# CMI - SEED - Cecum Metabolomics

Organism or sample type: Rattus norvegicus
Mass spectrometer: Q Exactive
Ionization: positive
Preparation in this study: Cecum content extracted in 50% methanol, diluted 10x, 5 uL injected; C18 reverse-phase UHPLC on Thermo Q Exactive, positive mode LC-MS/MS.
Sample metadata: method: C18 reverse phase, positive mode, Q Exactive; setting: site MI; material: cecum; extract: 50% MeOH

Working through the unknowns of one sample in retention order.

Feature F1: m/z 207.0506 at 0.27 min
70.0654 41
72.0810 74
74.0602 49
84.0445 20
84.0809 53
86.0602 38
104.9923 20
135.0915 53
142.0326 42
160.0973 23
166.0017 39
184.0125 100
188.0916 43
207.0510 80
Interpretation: By mass alone: 86.0602 C4H8NO+, 84.0445 C4H6NO+. No confident formula. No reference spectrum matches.

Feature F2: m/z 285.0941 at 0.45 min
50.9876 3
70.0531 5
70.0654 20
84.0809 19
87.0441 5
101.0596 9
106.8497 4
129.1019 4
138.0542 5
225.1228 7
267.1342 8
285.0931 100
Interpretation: By mass alone: 129.1019 C6H13N2O+, 101.0596 C5H9O2+, 87.0441 C4H7O2+, 84.0809 C5H10N+, 70.0654 C4H8N+. No confident formula. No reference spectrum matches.

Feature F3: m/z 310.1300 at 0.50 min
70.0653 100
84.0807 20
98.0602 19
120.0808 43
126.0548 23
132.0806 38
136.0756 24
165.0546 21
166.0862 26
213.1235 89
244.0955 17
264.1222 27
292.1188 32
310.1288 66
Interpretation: Ion formula probably C15H20NO6+.
Peaks:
310.1288 C15H20NO6+ precursor
292.1188 C15H18NO5+ (H2O lost)
264.1222 C14H18NO4+ (CH2O2 lost)
166.0862 C9H12NO2+ (C6H8O4 lost)
165.0546 C9H9O3+ (C6H11NO3 lost)
136.0756 C8H10NO+ (C7H10O5 lost)
132.0806 C9H10N+ (C6H10O6 lost)
126.0548 C6H8NO2+ (C9H12O4 lost)
120.0808 C8H10N+ (C7H10O6 lost)
98.0602 C5H8NO+
84.0807 C5H10N+
70.0653 C4H8N+

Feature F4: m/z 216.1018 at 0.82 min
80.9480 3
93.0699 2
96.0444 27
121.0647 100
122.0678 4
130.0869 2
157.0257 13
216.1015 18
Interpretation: C13H14NO2+; most likely C13H13NO2 as [M+H]+. No structure assigned.
Peaks:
216.1015 C13H14NO2+ precursor
121.0647 C8H9O+ (C5H5NO lost)
96.0444 C5H6NO+ (C8H8O lost)

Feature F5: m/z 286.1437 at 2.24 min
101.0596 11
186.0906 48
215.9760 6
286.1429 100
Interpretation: C17H20NO3+; most likely C17H19NO3 as [M+H]+. No structure assigned.
Peaks:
286.1429 C17H20NO3+ precursor
186.0906 C12H12NO+ (C5H8O2 lost)
101.0596 C5H9O2+ (C12H11NO lost)

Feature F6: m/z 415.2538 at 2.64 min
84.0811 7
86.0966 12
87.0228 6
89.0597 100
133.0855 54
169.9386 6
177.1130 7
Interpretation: By mass alone: 133.0855 C6H13O3+, 89.0597 C4H9O2+, 86.0966 C5H12N+, 84.0811 C5H10N+. Tentative formulas, best first: C19H35N4O6+ 0.09. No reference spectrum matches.

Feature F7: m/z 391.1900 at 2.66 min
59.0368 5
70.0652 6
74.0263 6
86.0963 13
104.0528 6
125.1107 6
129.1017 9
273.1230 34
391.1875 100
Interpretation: By mass alone: 86.0963 C5H12N+, 70.0652 C4H8N+. No confident formula. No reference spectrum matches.

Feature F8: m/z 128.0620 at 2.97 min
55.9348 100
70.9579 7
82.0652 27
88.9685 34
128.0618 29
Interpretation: Likely inorganic or metal-containing ion. This scan alone may not settle the call.

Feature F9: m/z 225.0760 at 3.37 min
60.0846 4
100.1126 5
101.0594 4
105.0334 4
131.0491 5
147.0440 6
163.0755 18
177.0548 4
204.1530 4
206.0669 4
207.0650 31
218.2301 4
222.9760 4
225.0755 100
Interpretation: C11H13O5+; most likely C11H12O5 as [M+H]+. No structure assigned.
Peaks:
225.0755 C11H13O5+ precursor
207.0650 C11H11O4+ (H2O lost)
177.0548 C10H9O3+ (CH4O2 lost)
163.0755 C10H11O2+ (CH2O3 lost)
147.0440 C9H7O2+ (C2H6O3 lost)
131.0491 C9H7O+ (C2H6O4 lost)
105.0334 C7H5O+ (C4H8O4 lost)
101.0594 C5H9O2+ (C6H4O3 lost)

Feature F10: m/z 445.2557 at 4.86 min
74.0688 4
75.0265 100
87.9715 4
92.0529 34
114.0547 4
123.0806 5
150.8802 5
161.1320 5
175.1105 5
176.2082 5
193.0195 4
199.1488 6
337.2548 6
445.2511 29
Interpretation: The ion is C24H38NaO6+. This scan alone may not settle the call. Some main peaks are unassigned, so the spectrum may be mixed.

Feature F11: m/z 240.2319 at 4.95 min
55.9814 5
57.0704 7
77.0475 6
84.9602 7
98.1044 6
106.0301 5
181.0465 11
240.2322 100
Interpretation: The ion is C15H30NO+. This scan alone may not settle the call.

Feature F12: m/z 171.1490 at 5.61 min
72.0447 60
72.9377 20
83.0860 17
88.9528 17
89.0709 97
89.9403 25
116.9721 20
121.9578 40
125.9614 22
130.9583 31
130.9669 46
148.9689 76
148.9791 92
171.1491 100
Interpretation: C9H19N2O+; most likely C9H18N2O as [M+H]+. No structure assigned. Some main peaks are unassigned, so the spectrum may be mixed.

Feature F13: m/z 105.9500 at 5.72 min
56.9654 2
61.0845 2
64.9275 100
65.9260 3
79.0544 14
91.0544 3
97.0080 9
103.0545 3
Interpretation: Likely inorganic or metal-containing ion.

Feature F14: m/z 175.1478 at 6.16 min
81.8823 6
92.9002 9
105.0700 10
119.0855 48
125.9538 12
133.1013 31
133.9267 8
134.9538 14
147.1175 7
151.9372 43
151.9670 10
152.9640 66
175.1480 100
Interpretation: The ion is C13H19+. This scan alone may not settle the call.

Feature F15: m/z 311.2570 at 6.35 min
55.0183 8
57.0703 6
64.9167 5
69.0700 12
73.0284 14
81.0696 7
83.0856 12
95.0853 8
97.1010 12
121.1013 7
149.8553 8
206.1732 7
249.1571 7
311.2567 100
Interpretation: Tentatively the lipid MG 16:1 (C19H36O4, [M+H-H2O]+).
Peaks:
311.2567 C19H35O3+ precursor
121.1013 C9H13+ (C10H22O3 lost)
97.1010 C7H13+
95.0853 C7H11+
83.0856 C6H11+
81.0696 C6H9+
73.0284 C3H5O2+
69.0700 C5H9+
57.0703 C4H9+
55.0183 C3H3O+

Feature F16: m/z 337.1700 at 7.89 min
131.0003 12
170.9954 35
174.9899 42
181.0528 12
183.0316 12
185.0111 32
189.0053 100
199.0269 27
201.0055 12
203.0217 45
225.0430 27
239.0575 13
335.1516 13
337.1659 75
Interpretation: Probably not a sample metabolite as such: nickel adduct ion, NiC15H35O2S+.

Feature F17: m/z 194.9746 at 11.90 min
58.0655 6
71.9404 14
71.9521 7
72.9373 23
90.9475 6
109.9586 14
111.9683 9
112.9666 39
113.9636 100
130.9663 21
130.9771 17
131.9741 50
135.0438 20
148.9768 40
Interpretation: Likely inorganic or metal-containing ion.

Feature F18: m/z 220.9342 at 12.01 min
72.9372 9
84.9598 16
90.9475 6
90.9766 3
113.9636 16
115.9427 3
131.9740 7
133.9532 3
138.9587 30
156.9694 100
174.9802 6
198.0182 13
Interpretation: Likely inorganic or metal-containing ion.

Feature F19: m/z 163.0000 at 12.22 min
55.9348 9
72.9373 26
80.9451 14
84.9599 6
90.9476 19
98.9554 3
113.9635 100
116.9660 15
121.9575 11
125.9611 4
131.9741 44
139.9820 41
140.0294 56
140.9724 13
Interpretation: Likely inorganic or metal-containing ion.
